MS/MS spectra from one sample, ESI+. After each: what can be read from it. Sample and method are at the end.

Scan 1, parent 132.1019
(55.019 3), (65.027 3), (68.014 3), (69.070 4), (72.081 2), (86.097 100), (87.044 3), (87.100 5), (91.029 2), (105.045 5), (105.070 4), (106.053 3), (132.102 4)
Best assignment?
Mass differences fit CH2O2 to 86.097. [M+H]+ of C6H13NO2; a weak lead is Leucine, CC(C)CC(N)C(=O)O or something close to it. Likely class: Carboxylic acids and derivatives. Eluted at 10.5 min.
Possible structures for C6H13NO2 [M+H]+ (probability): Leucine, CC(C)CC(N)C(=O)O, p=52% | Isoleucine, CCC(C)C(N)C(=O)O, p=5% | other, p=43%

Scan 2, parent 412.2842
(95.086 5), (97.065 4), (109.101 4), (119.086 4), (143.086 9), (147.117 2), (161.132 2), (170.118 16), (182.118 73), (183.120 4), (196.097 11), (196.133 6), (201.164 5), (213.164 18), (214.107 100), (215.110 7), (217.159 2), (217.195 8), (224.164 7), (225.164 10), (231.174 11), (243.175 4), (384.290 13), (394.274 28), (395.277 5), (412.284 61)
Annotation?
Mass differences fit H2O to 394.274, CO to 384.290. Ion formula C26H38NO3+; adduct and structure open. Likely class: Prenol lipids. Eluted at 10.6 min.

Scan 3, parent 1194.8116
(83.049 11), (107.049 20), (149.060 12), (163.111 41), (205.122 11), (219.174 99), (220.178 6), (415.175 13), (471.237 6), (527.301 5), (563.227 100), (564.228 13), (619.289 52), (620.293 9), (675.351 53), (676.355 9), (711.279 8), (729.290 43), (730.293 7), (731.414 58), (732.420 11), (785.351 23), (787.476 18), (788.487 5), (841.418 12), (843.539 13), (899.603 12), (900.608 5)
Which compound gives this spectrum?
Peaks explained: 731.414 C44H59O9+, 729.290 C41H45O12+, 675.351 C40H51O9+, 219.174 C15H23O+. Ion formula probably C73H112NO12+. Eluted at 10.6 min.

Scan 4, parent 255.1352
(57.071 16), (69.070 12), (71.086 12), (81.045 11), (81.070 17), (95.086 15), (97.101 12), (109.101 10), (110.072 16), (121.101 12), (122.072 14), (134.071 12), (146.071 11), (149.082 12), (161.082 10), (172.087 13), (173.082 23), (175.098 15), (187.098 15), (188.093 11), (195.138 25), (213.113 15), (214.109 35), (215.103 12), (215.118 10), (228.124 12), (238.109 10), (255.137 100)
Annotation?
Mass differences fit NH3 to 238.109, HCN to 228.124. By mass alone: 122.072 C6H8N3+, 110.072 C5H8N3+, 95.086 C7H11+, 81.070 C6H9+, 57.071 C4H9+. Eluted at 10.6 min.

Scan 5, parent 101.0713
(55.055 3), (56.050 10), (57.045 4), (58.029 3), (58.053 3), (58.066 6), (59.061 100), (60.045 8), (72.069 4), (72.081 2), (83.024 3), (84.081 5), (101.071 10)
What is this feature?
Mass differences fit C2H2O to 59.061, CH3NO to 56.050. Assigned ions: 60.045 C2H6NO+, 59.061 C2H7N2+, 58.066 C3H8N+, 56.050 C3H6N+. C4H9N2O+; most likely C4H8N2O as [M+H]+. No structure assigned. Eluted at 10.6 min.

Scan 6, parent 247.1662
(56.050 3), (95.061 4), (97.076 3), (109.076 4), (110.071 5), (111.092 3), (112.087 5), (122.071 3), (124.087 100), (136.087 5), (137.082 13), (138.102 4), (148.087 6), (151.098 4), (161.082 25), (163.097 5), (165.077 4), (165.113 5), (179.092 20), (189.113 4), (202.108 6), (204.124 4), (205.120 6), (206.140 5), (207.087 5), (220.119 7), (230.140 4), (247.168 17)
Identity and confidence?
Ion formula probably C12H19N6+. This ion alone may not settle the call. Eluted at 10.6 min.

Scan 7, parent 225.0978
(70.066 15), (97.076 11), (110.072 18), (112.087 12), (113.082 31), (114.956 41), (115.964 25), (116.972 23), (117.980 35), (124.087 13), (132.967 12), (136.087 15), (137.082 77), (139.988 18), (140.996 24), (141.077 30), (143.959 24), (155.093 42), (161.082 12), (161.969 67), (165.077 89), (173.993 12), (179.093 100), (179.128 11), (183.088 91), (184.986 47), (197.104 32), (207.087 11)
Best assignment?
Mass differences fit CO to 197.104, C2H2O to 183.088, CH2O2 to 179.093, C2H4O2 to 165.077. Fragment formulas: 197.104 C8H13N4O2+, 183.088 C7H11N4O2+, 179.093 C8H11N4O+, 165.077 C7H9N4O+, 155.093 C6H11N4O+, 137.082 C6H9N4+. C9H13N4O3+; most likely C9H12N4O3 as [M+H]+. No structure assigned. Eluted at 10.6 min.

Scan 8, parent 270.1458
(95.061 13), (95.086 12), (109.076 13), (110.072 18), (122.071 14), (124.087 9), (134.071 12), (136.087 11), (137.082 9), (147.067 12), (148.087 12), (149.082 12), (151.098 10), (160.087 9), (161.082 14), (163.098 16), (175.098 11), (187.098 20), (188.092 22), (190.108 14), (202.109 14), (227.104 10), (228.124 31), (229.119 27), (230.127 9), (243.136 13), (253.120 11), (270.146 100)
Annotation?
Mass differences fit NH3 to 253.120, HCN to 243.136. By mass alone: 161.082 C8H9N4+, 122.071 C6H8N3+, 110.072 C5H8N3+, 109.076 C6H9N2+, 95.061 C5H7N2+. Eluted at 10.6 min.

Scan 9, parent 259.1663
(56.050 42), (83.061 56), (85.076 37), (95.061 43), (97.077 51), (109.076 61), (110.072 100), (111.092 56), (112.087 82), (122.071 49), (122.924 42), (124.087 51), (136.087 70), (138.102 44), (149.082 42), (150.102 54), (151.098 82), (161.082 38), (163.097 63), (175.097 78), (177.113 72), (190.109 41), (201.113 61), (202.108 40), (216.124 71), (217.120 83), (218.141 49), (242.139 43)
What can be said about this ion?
Mass differences fit C3H6 to 217.120. By mass alone: 136.087 C7H10N3+, 112.087 C5H10N3+, 111.092 C6H11N2+, 110.072 C5H8N3+, 109.076 C6H9N2+. Tentative formulas, best first: C13H19N6+ (86% of fragment height). Eluted at 10.6 min.

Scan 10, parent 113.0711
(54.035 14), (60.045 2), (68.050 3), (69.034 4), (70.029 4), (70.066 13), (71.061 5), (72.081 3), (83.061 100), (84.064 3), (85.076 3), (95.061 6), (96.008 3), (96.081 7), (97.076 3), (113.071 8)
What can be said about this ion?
Mass differences fit CH2O to 83.061, HNCO to 70.066. C5H9N2O+; most likely C5H8N2O as [M+H]+. No structure assigned. Eluted at 10.7 min.

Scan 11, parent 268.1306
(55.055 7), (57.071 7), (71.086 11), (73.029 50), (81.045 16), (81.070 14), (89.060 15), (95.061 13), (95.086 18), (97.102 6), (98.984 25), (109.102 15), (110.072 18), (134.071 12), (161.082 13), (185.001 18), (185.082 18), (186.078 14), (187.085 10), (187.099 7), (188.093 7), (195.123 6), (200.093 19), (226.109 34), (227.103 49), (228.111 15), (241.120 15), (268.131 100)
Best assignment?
Mass differences fit HCN to 241.120. By mass alone: 110.072 C5H8N3+, 109.102 C8H13+, 95.086 C7H11+, 81.045 C4H5N2+, 73.029 C3H5O2+. Eluted at 10.7 min.

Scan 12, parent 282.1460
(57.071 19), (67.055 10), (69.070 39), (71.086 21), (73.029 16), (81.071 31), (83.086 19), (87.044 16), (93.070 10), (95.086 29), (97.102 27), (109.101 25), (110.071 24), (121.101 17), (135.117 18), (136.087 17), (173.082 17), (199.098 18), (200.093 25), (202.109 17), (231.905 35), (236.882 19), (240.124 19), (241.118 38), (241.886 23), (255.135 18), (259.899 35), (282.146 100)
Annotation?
Mass differences fit HCN to 255.135. By mass alone: 110.071 C5H8N3+, 109.101 C8H13+, 97.102 C7H13+, 95.086 C7H11+, 69.070 C5H9+. Eluted at 10.7 min.

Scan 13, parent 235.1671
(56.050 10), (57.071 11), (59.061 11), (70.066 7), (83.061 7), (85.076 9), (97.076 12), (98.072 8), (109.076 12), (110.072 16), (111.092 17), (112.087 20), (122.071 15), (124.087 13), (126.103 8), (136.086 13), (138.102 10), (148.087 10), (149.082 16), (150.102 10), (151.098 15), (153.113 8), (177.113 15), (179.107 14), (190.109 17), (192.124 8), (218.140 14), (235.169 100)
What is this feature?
Mass differences fit NH3 to 218.140, C2H7N to 190.109. By mass alone: 136.086 C7H10N3+, 124.087 C6H10N3+, 122.071 C6H8N3+, 112.087 C5H10N3+, 110.072 C5H8N3+. Tentative formulas, best first: C11H19N6+ (95% of fragment height). Eluted at 10.7 min.

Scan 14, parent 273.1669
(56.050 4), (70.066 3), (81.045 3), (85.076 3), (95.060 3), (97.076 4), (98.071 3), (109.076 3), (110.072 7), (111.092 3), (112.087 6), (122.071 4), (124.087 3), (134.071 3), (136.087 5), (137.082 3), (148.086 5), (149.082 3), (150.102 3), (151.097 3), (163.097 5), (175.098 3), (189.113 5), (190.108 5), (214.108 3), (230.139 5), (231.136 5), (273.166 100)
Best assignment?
By mass alone: 136.087 C7H10N3+, 122.071 C6H8N3+, 112.087 C5H10N3+, 110.072 C5H8N3+, 56.050 C3H6N+. Eluted at 10.7 min.

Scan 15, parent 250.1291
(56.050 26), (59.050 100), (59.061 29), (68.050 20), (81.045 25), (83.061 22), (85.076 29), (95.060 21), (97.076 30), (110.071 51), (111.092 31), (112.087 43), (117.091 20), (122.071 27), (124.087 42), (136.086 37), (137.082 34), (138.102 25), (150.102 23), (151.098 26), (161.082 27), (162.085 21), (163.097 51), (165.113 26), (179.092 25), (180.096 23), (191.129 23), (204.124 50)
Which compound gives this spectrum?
Mass differences fit CH2O2 to 204.124. Ion formula probably C11H16N5O2+. Eluted at 10.7 min.
Possible structures for C11H15N5O2 [M+H]+ (probability): O=C(O)C(Cc1cnc[nH]1)NCCc1cnc[nH]1 (in silico), p=15% | other, p=85%

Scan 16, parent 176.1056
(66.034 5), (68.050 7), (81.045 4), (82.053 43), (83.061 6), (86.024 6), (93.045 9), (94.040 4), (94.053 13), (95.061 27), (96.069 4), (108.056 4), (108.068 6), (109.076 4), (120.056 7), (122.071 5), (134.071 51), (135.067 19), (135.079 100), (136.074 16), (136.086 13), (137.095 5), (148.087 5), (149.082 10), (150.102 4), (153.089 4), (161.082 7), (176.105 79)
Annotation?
By mass alone: 135.067 C6H7N4+, 134.071 C7H8N3+, 120.056 C6H6N3+, 68.050 C4H6N+, 66.034 C4H4N+. Eluted at 10.7 min.

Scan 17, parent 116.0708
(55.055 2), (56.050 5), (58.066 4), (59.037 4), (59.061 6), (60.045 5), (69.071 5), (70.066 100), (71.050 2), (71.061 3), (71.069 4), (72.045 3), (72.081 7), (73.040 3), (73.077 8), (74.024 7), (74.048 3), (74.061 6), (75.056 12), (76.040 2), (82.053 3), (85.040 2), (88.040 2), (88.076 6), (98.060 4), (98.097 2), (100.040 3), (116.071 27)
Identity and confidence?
Mass differences fit CH2O2 to 70.066. Tentatively Proline, O=C(O)C1CCCN1 (C5H9NO2, [M+H]+). Eluted at 10.7 min.
Possible structures for C5H9NO2 [M+H]+ (probability): Proline, O=C(O)C1CCCN1, p=64% | 2-(prop-1-enylamino)acetic acid, CC=CNCC(=O)O, p=5% | other, p=31%

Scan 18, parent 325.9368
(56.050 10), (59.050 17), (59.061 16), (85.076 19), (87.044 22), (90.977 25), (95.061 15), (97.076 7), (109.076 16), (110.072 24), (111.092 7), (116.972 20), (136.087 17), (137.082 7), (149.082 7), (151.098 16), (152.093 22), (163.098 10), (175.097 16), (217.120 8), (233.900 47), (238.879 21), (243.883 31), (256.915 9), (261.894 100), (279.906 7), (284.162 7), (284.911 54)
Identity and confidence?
Reads as inorganic or metal-containing ion. A better scan would help confirm this. Eluted at 10.7 min.

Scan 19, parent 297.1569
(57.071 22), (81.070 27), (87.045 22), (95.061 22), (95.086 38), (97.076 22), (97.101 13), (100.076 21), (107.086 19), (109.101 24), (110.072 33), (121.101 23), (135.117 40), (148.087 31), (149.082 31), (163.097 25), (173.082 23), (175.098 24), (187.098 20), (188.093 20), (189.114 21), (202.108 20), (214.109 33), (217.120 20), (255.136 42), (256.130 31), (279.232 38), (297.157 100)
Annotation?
The ion at 149.082 would be the monomer if this is a proton-bound dimer. By mass alone: 149.082 C7H9N4+, 148.087 C8H10N3+, 135.117 C10H15+, 110.072 C5H8N3+, 95.086 C7H11+. Eluted at 10.7 min.

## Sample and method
MS platform: Q Exactive
Preparation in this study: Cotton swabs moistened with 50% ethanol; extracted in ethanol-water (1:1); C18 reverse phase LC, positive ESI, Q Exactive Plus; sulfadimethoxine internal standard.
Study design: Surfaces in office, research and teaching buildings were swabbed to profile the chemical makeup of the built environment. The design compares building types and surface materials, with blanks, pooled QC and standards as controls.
Sample: run type: standard; method: C18 positive ESI Q Exactive Plus
Title: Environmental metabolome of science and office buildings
Keywords: built environment
